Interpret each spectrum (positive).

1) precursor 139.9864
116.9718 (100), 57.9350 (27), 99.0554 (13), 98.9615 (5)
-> Reads as inorganic or metal-containing ion. It comes off at 406 s.

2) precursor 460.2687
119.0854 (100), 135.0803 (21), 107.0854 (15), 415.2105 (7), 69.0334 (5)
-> Tentative composition C26H38NO6+. This scan alone may not settle the call. It comes off at 404 s.
Fragment ions: 415.2105: C24H31O6+ loss of C2H7N; 135.0803: C9H11O+; 119.0854: C9H11+; 107.0854: C8H11+; 69.0334: C4H5O+

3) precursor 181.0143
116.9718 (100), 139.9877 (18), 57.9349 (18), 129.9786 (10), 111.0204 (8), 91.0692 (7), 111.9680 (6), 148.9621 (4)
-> Reads as inorganic or metal-containing ion. It comes off at 385 s.

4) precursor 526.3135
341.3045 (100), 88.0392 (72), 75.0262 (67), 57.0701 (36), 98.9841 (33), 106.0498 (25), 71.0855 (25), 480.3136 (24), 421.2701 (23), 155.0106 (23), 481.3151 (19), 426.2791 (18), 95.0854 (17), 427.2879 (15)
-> A weak lead: LPS 18:0, C24H48NO9P, [M+H]+. It comes off at 384 s.
Fragment ions: 421.2701: C21H42O6P+; 341.3045: C21H41O3+; 155.0106: C3H8O5P+; 106.0498: C3H8NO3+; 98.9841: H4O4P+; 95.0854: C7H11+; 88.0392: C3H6NO2+; 71.0855: C5H11+; 57.0701: C4H9+

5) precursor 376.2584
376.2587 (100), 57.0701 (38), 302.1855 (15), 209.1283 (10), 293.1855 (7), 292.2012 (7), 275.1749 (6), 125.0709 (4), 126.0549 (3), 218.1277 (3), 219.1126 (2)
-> [M+H]+ of C21H33N3O3, probably CC(C)(C)C(=O)Nc1cc(NC(=O)C(C)(C)C)cc(NC(=O)C(C)(C)C)c1. Class: Benzene and substituted derivatives. It comes off at 392 s.
Fragment ions: 376.2587: C21H34N3O3+ precursor; 302.1855: C17H24N3O2+ loss of C4H10O; 293.1855: C16H25N2O3+ loss of C5H9N; 292.2012: C16H26N3O2+ (piece *Nc1cc(NC(=O)C(C)(C)C)cc(NC(=O)C(C)(C)C)c1); 275.1749: C16H23N2O2+ (piece *c1cc(NC(=O)C(C)(C)C)cc(NC(=O)C(C)(C)C)c1); 219.1126: C12H15N2O2+; 218.1277: C12H16N3O+; 209.1283: C11H17N2O2+; 126.0549: C6H8NO2+; 125.0709: C6H9N2O+; 57.0701: C4H9+ (piece *C(C)(C)C)
Possible structures for C21H33N3O3 [M+H]+ (probability): 0.75 CC(C)(C)C(=O)Nc1cc(NC(=O)C(C)(C)C)cc(NC(=O)C(C)(C)C)c1; 0.25 other

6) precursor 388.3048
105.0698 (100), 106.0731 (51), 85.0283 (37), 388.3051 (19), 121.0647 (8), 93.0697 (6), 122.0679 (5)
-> Tentative composition C21H42NO5+. This scan alone may not settle the call. It comes off at 380 s.
Fragment ions: 388.3051: C21H42NO5+ precursor; 121.0647: C8H9O+; 105.0698: C8H9+; 93.0697: C7H9+; 85.0283: C4H5O2+

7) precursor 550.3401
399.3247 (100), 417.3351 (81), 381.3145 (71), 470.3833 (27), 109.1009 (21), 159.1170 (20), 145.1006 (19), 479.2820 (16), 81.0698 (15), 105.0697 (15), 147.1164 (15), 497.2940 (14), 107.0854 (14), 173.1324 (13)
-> The ion is C27H52NO8S+. It comes off at 395 s.

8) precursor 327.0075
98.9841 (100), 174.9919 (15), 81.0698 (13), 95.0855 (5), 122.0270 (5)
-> Tentative composition C9H19Cl3O4P+. Class: Organic phosphoric acids and derivatives. It comes off at 389 s.
Fragment ions: 95.0855: C7H11+; 81.0698: C6H9+

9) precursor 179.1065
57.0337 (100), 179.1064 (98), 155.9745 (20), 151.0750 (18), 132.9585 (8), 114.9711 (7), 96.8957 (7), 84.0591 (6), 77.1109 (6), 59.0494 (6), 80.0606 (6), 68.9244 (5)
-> Ion C11H15O2+, likely [M+H]+ of C11H14O2; structure open. This scan alone may not settle the call. It comes off at 384 s.
Fragment ions: 179.1064: C11H15O2+ precursor; 151.0750: C9H11O2+ loss of C2H4; 59.0494: C3H7O+; 57.0337: C3H5O+
Possible structures for C11H14O2 [M+H]+ (probability): 0.17 1-(4-ethoxyphenyl)propan-1-one, CCOc1ccc(C(=O)CC)cc1; 0.04 5-phenylvaleric acid, O=C(O)CCCCc1ccccc1; 0.79 other

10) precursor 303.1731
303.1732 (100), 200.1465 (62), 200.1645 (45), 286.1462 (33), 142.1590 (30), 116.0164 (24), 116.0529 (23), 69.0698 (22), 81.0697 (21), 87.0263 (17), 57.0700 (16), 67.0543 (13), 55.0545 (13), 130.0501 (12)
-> Likely 2-[(2-octyl-1,3-thiazolidine-4-carbonyl)amino]acetic acid, CCCCCCCCC1NC(C(=O)NCC(=O)O)CS1 or a close isomer (C14H26N2O3S, [M+H]+). Class: Carboxylic acids and derivatives. It comes off at 381 s.
Fragment ions: 303.1732: C14H27N2O3S+ precursor; 286.1462: C14H24NO3S+ loss of NH3; 200.1645: C11H22NO2+; 200.1465: C11H22NS+; 142.1590: C9H20N+; 130.0501: C5H8NO3+; 116.0529: C5H10NS+; 116.0164: C4H6NOS+; 87.0263: C4H7S+; 81.0697: C6H9+; 69.0698: C5H9+; 67.0543: C5H7+; 57.0700: C4H9+; 55.0545: C4H7+
Possible structures for C14H26N2O3S [M+H]+ (probability): 0.71 2-[(2-octyl-1,3-thiazolidine-4-carbonyl)amino]acetic acid, CCCCCCCCC1NC(C(=O)NCC(=O)O)CS1; 0.29 other

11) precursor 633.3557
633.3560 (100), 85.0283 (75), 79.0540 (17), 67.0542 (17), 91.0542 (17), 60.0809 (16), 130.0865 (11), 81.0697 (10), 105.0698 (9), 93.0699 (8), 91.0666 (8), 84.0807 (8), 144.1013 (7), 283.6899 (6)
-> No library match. No confident formula. Low-mass fragments fit 130.0865 C6H12NO2+, 105.0698 C8H9+, 93.0699 C7H9+, 91.0542 C7H7+, 85.0283 C4H5O2+, 84.0807 C5H10N+, 81.0697 C6H9+, 79.0540 C6H7+, 67.0542 C5H7+, 60.0809 C3H10N+. Commonly read as 91.0542 (benzyl or tropylium), 85.0283 (the acylcarnitine marker), though other structures fit. It comes off at 394 s.

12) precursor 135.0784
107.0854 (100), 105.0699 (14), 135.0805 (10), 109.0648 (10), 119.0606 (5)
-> Ion C9H11O+, likely [M+H]+ of C9H10O; structure open. It comes off at 405 s.
Fragment ions: 135.0805: C9H11O+ precursor; 109.0648: C7H9O+ loss of C2H2; 107.0854: C8H11+ loss of CO; 105.0699: C8H9+ loss of CH2O
Possible structures for C9H10O [M+H]+ (probability): 0.28 Cinnamic alcohol, OCC=Cc1ccccc1; 0.11 2,4-Dimethylbenzaldehyde, Cc1ccc(C=O)c(C)c1; 0.03 2-but-1-en-3-yn-2-ylpent-2-enal, C#CC(=C)C(C=O)=CCC; 0.58 other

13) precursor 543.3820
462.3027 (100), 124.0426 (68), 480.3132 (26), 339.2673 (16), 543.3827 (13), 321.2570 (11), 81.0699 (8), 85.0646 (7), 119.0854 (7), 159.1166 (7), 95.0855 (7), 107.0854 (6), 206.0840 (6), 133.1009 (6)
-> Tentative composition C29H55N2O5S+. This spectrum alone may not be enough to confirm it. It comes off at 387 s.
Fragment ions: 543.3827: C29H55N2O5S+ precursor; 480.3132: C27H46NO4S+ loss of C2H9NO; 462.3027: C27H44NO3S+ loss of C2H11NO2; 321.2570: C16H37N2O2S+; 206.0840: C8H16NO3S+; 159.1166: C12H15+; 133.1009: C10H13+; 124.0426: C3H10NO2S+; 119.0854: C9H11+; 107.0854: C8H11+; 95.0855: C7H11+; 85.0646: C5H9O+; 81.0699: C6H9+

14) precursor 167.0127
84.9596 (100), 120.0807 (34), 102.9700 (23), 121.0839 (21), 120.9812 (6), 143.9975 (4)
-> Reads as calcium adduct ion (CaC5H7N2O2+). It comes off at 402 s.

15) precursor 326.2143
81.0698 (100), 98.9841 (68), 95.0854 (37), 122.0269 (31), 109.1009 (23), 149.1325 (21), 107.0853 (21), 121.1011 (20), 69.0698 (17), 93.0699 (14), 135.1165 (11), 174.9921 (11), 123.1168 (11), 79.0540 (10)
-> Tentatively S-farnesylcysteine, CC(C)=CCCC(C)=CCCC(C)=CCSCC(N)C(=O)O (C18H31NO2S, [M+H]+). Class: Prenol lipids. It comes off at 390 s.
Fragment ions: 149.1325: C11H17+; 135.1165: C10H15+; 123.1168: C9H15+; 122.0269: C3H8NO2S+; 121.1011: C9H13+; 109.1009: C8H13+; 107.0853: C8H11+; 95.0854: C7H11+; 93.0699: C7H9+; 81.0698: C6H9+; 79.0540: C6H7+; 69.0698: C5H9+
Possible structures for C18H31NO2S [M+H]+ (probability): 0.69 S-farnesylcysteine, CC(C)=CCCC(C)=CCCC(C)=CCSCC(N)C(=O)O; 0.08 CC(C)=CCCC(C)=CCCC(C)=CCNC(CS)C(=O)O; 0.23 other

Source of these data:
Organism: Mus musculus
Mass spectrometer: Q Exactive
Extract: 70% methanol
Material: ileum
Genotype: Baat knockout
Project: BAAT knockout mouse metabolome
